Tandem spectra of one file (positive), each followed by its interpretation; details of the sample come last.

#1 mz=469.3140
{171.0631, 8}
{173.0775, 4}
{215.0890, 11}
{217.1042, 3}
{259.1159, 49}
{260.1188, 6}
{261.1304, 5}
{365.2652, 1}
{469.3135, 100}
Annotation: Ranked ion formulas (unconfirmed): C24H46NaO7+, score 0.54. If right, neutral C24H46O7, [M+Na]+. If C24H46NaO7+: fragment formulas: 261.1304 C10H22NaO6+, 259.1159 C10H20NaO6+, 217.1042 C8H18NaO5+, 215.0890 C8H16NaO5+, 173.0775 C6H14NaO4+, 171.0631 C6H12NaO4+. It comes off at 356 s.

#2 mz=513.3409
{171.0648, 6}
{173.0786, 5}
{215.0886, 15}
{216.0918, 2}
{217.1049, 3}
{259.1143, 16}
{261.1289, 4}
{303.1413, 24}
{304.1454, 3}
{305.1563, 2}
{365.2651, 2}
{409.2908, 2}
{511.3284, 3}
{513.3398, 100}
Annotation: Ion C26H50NaO8+, likely [M+Na]+ of C26H50O8; structure open. (p = 0.75). It comes off at 358 s.
Fragment ions: 171.0648 C8H11O4+ | 173.0786 C6H14NaO4+ | 215.0886 C8H16NaO5+ | 217.1049 C8H18NaO5+ | 259.1143 C10H20NaO6+ | 303.1413 C12H24NaO7+ | 305.1563 C12H26NaO7+ | 365.2651 C20H38NaO4+ | 409.2908 C22H42NaO5+ | 513.3398 C26H50NaO8+ precursor

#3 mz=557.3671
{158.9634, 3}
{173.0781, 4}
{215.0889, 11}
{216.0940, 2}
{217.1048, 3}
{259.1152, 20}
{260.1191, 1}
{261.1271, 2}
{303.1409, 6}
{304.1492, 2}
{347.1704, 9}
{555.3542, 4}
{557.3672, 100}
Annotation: Ion formula probably C28H54NaO9+. (p = 0.68). It comes off at 358 s.
Fragment ions: 173.0781 C6H14NaO4+ | 215.0889 C8H16NaO5+ | 217.1048 C8H18NaO5+ | 259.1152 C10H20NaO6+ | 303.1409 C12H24NaO7+ | 347.1704 C16H27O8+ | 557.3672 C28H54NaO9+ precursor

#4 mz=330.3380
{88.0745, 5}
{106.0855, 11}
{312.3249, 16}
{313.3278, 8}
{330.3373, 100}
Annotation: Ion formula probably C20H44NO2+. This scan alone may not settle the call. (p = 0.90). It comes off at 389 s.
Structure candidates for C20H40O2 [M+NH4]+, most likely first: eicosanoate, CCCCCCCCCCCCCCCCCCCC(=O)O (28%) | not listed (72%)
Fragment ions: 106.0855 C4H12NO2+ | 312.3249 C20H42NO+ | 330.3373 C20H44NO2+ precursor

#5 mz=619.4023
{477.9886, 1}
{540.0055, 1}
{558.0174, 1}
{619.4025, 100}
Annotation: Ion formula probably C30H60NaO11+. This scan alone may not settle the call. It comes off at 417 s.

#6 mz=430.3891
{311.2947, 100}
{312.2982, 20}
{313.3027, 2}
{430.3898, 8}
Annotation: [M]+ of C25H52NO4; a weak lead is bis(2-hydroxyethyl)-methyl-(2-octadecanoyloxyethyl)azanium, CCCCCCCCCCCCCCCCCC(=O)OCC[N+](C)(CCO)CCO or something close to it. (p = 0.62). It comes off at 438 s.
Structure candidates, most likely first: bis(2-hydroxyethyl)-methyl-(2-octadecanoyloxyethyl)azanium, CCCCCCCCCCCCCCCCCC(=O)OCC[N+](C)(CCO)CCO as [M]+ (62%) | 2-(2-prop-2-enoxyethoxy)ethyl octadecanoate, C=CCOCCOCCOC(=O)CCCCCCCCCCCCCCCCC as [M+NH4]+ (4%) | 2-[2-[2-(methylamino)ethoxy]ethoxy]ethyl octadecanoate, CCCCCCCCCCCCCCCCCC(=O)OCCOCCOCCNC as [M+H]+ (3%) | not listed (31%)
Fragment ions: 311.2947 C20H39O2+ | 430.3898 C25H52NO4+ precursor

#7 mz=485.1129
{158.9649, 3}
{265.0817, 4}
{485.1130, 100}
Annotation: Ion formula probably C23H21F3N2NaO3S+. This ion alone may not settle the call. (p = 0.85). It comes off at 461 s.

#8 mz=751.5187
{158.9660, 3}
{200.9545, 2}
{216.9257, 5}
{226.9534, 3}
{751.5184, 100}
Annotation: Ion formula probably C37H76NaO13+. This ion alone may not settle the call. It comes off at 461 s.

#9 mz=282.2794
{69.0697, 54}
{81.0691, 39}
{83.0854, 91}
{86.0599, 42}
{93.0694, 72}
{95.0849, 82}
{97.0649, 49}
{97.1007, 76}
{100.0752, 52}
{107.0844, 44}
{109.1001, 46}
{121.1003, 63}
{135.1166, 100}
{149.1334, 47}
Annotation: A weak lead: FA 18:1 amide, C18H35NO, [M+H]+. (p = 0.51). It comes off at 477 s.
Fragment ions: 69.0697 C5H9+ | 81.0691 C6H9+ | 83.0854 C6H11+ | 86.0599 C4H8NO+ | 93.0694 C7H9+ | 95.0849 C7H11+ | 97.0649 C6H9O+ | 97.1007 C7H13+ | 100.0752 C5H10NO+ | 107.0844 C8H11+ | 109.1001 C8H13+ | 121.1003 C9H13+ | 135.1166 C10H15+

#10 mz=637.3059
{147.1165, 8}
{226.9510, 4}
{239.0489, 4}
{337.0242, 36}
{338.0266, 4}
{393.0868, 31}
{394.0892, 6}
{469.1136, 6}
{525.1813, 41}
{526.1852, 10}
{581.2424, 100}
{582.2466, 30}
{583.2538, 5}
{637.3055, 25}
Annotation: Ion formula probably C33H51O8P2+. (p = 0.58). It comes off at 491 s.
Structure candidates for C33H50O8P2 [M+H]+, most likely first: CC(C)(C)c1ccc(OP2(=O)OCC3(CO2)COP(=O)(Oc2ccc(C(C)(C)C)cc2C(C)(C)C)OC3)c(C(C)(C)C)c1 (47%) | not listed (53%)
Fragment ions: 147.1165 C11H15+ | 337.0242 C11H15O8P2+ | 393.0868 C15H23O8P2+ | 525.1813 C25H35O8P2+ | 581.2424 C29H43O8P2+ | 637.3055 C33H51O8P2+ precursor

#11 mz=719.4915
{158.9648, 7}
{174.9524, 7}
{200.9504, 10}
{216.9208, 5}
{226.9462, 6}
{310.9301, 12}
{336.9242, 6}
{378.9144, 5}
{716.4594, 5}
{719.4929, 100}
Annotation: Ion formula probably C36H72NaO12+. This ion alone may not settle the call. It comes off at 494 s.

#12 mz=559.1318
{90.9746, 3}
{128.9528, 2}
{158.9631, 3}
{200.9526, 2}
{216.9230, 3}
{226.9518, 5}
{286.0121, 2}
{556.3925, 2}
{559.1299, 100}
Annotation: Likely siloxane background ion. This scan alone may not settle the call. (p = 0.93). It comes off at 501 s.

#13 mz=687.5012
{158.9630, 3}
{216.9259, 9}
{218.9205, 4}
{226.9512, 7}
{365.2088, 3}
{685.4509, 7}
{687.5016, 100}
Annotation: Likely inorganic or metal-containing ion. (p = 0.80). It comes off at 522 s.

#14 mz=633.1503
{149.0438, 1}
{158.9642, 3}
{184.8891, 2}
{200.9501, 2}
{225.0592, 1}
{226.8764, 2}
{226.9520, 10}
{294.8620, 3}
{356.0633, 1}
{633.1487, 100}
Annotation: Ion formula probably C33H31Cl2N4O3S+. This scan alone may not settle the call. (p = 0.63). It comes off at 533 s.
Structure candidates for C33H30Cl2N4O3S [M+H]+, most likely first: Cc1cc(C)c(C2C(C#N)=C(N)N(c3ccc(Cl)c([N+](=O)[O-])c3)C3=C2C(=O)CC(C)(C)C3)cc1CSc1ccc(Cl)cc1 (7%) | Cc1cc(CSc2ccc(Cl)cc2)c(C)c(C2C(C#N)=C(N)N(c3cc([N+](=O)[O-])ccc3Cl)C3=C2C(=O)CC(C)(C)C3)c1 (4%) | Cc1cc(C)c(C2C(C#N)=C(N)N(c3cc([N+](=O)[O-])ccc3Cl)C3=C2C(=O)CC(C)(C)C3)cc1CSc1ccc(Cl)cc1 (3%) | Cc1cc(C)c(C2C(C#N)=C(N)N(c3ccc(Cl)cc3[N+](=O)[O-])C3=C2C(=O)CC(C)(C)C3)cc1CSc1ccc(Cl)cc1 (3%) | not listed (83%)
Fragment ions: 200.9501 C8H3Cl2O2+ | 356.0633 C17H20Cl2NOS+ | 633.1487 C33H31Cl2N4O3S+ precursor

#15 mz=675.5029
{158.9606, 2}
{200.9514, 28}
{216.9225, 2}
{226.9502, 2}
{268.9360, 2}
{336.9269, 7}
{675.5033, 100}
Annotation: Likely inorganic or metal-containing ion. (p = 0.80). It comes off at 542 s.

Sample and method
Source given for the study: Marine Sediment
MS platform: impact
Extract: 50% methanol
Material: marine reef sediment
Method: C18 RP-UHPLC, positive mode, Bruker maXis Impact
Title: SEED Sediment Samples Dec 2018
